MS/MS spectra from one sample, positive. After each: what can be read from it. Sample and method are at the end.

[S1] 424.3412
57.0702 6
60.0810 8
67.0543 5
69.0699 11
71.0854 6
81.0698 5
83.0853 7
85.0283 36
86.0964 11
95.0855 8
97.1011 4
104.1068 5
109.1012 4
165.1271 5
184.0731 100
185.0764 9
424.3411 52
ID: By mass alone: 95.0855 C7H11+, 86.0964 C5H12N+, 85.0283 C4H5O2+, 83.0853 C6H11+, 71.0854 C5H11+, 69.0699 C5H9+, 60.0810 C3H10N+, 57.0702 C4H9+. RT = 823 s

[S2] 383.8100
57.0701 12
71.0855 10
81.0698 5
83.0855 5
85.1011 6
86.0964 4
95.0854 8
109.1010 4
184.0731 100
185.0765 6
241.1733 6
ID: By mass alone: 95.0854 C7H11+, 85.1011 C6H13+, 81.0698 C6H9+, 71.0855 C5H11+, 57.0701 C4H9+. RT = 824 s

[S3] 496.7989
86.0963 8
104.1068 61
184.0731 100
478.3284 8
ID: By mass alone: 104.1068 C5H14NO+, 86.0963 C5H12N+. RT = 825 s

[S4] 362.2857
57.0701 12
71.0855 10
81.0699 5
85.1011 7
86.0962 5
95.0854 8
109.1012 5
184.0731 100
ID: By mass alone: 95.0854 C7H11+, 85.1011 C6H13+, 71.0855 C5H11+, 57.0701 C4H9+. RT = 827 s

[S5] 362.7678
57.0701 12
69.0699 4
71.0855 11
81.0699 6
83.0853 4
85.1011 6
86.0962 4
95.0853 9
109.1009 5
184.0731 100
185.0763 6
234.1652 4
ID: By mass alone: 95.0853 C7H11+, 85.1011 C6H13+, 81.0699 C6H9+, 71.0855 C5H11+, 57.0701 C4H9+. RT = 828 s

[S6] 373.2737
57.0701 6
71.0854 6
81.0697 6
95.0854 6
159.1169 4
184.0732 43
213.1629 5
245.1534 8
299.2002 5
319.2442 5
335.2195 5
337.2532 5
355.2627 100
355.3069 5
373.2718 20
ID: Mass differences fit H2O to 355.2627. By mass alone: 95.0854 C7H11+, 81.0697 C6H9+, 71.0854 C5H11+, 57.0701 C4H9+. RT = 828 s

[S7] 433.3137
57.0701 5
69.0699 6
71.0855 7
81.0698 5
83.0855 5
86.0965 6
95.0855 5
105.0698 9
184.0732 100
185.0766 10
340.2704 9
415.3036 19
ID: Mass differences fit H2O to 415.3036. By mass alone: 105.0698 C8H9+, 95.0855 C7H11+, 86.0965 C5H12N+, 83.0855 C6H11+, 81.0698 C6H9+, 71.0855 C5H11+, 69.0699 C5H9+. RT = 829 s

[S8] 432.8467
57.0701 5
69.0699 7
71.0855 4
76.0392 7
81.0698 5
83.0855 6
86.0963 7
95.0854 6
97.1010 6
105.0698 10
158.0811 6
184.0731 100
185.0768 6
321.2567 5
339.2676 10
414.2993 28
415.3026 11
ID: By mass alone: 158.0811 C7H12NO3+, 105.0698 C8H9+, 97.1010 C7H13+, 95.0854 C7H11+, 86.0963 C5H12N+, 83.0855 C6H11+, 76.0392 C2H6NO2+, 69.0699 C5H9+. RT = 829 s

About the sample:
Source: Homo sapiens
Run details: method: LC-MS/MS positive, data-dependent MS2 setting IE2; material: serum
Study: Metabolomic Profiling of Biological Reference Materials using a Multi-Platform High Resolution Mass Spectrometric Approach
Tags: Metabolomics, Biofluid
Repository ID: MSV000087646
